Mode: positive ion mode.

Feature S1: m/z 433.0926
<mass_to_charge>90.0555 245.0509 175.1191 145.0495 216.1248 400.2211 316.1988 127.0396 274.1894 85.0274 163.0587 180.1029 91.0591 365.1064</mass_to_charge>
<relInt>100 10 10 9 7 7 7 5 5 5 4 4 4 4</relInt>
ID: By mass alone: 127.0396 C6H7O3+, 90.0555 C3H8NO2+. Eluted at 0.5 min.

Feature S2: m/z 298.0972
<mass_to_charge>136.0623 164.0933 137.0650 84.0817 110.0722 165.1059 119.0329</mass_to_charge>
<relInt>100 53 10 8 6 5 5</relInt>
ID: Main product ions: 164.0933 C7H10N5+, 136.0623 C5H6N5+, 110.0722 C5H8N3+, 84.0817 C5H10N+. [M+H]+ of C11H15N5O3S; best candidate, uncertain: 5'-methylthioadenosine, CSCC1OC(n2cnc3c(N)ncnc32)C(O)C1O. (p = 0.70). Eluted at 2.9 min.
Candidates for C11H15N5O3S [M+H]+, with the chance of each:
- 70% 5'-methylthioadenosine, CSCC1OC(n2cnc3c(N)ncnc32)C(O)C1O
- 30% none of these

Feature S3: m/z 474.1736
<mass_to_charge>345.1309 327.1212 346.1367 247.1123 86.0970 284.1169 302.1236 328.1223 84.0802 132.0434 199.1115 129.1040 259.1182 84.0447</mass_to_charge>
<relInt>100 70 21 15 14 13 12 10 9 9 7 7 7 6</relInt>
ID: Main product ions: 345.1309 C15H17N6O4+, 327.1212 C15H15N6O3+. [M+H]+ of C20H23N7O7, probably Folinic acid, Nc1nc(=O)c2c([nH]1)NCC(CNc1ccc(C(=O)NC(CCC(=O)O)C(=O)O)cc1)N2C=O. (p = 0.72). Eluted at 3.0 min.
Candidates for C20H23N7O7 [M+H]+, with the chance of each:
- 72% Folinic acid, Nc1nc(=O)c2c([nH]1)NCC(CNc1ccc(C(=O)NC(CCC(=O)O)C(=O)O)cc1)N2C=O
- 5% CN1C(=O)c2nc(N)nc(=O)n2CC1CNc1ccc(C(=O)NC(CCC(=O)O)C(=O)O)cc1
- 3% 10-Formyltetrahydrofolate, Nc1nc2c(c(=O)[nH]1)NC(CN(C=O)c1ccc(C(=O)NC(CCC(=O)O)C(=O)O)cc1)CN2
- 20% none of these

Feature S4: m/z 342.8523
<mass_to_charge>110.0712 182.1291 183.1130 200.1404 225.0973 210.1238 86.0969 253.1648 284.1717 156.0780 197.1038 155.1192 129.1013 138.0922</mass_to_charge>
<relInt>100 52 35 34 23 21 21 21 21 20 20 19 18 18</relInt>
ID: By mass alone: 138.0922 C8H12NO+, 110.0712 C5H8N3+, 86.0969 C5H12N+. Possible markers: 110.0712 (histidine immonium), 86.0969 (leucine or isoleucine immonium). Eluted at 3.3 min.

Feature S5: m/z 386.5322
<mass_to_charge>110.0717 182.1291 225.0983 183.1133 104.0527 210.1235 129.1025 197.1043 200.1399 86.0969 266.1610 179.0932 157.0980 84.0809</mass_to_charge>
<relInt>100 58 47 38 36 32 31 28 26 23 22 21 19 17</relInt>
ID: By mass alone: 129.1025 C6H13N2O+, 86.0969 C5H12N+, 84.0809 C5H10N+. Possible markers: 86.0969 (leucine or isoleucine immonium), 84.0809 (lysine or pipecolate immonium). Eluted at 3.4 min.

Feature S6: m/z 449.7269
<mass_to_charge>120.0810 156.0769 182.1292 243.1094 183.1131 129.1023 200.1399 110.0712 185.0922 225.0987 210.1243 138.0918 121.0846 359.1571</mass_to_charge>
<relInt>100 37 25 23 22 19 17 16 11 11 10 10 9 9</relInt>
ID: By mass alone: 156.0769 C6H10N3O2+, 120.0810 C8H10N+, 110.0712 C5H8N3+. Possible markers: 120.0810 (phenylalanine immonium), 110.0712 (histidine immonium). Eluted at 3.4 min.

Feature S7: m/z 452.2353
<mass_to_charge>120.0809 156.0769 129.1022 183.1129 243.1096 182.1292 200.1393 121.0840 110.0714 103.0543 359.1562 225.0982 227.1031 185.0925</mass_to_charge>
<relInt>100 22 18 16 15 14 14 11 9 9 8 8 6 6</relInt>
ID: Tentative formulas, best first: C17H34N5O9+ (score 0.18, explains 96%). By mass alone: 156.0769 C6H10N3O2+, 120.0809 C8H10N+, 110.0714 C5H8N3+. Possible markers: 120.0809 (phenylalanine immonium). Eluted at 3.5 min.

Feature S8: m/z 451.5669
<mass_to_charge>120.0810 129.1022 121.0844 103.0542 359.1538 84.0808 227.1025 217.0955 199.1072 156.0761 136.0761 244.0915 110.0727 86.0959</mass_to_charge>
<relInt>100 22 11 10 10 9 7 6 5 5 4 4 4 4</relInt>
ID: By mass alone: 120.0810 C8H10N+, 103.0542 C8H7+, 84.0808 C5H10N+. Possible markers: 120.0810 (phenylalanine immonium). Eluted at 3.5 min.

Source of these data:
Sample origin: Kyphosus
Acquired on: maXis
Preparation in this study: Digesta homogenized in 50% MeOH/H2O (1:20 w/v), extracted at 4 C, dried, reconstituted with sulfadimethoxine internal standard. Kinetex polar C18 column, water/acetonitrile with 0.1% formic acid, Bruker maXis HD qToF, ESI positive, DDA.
Gut section: midgut 4
Method: polar C18, ESI positive, DDA, maXis HD
Extract: 50% MeOH/H2O
Material: gut digesta
Project: Fishgut Samples from Kona June 2019
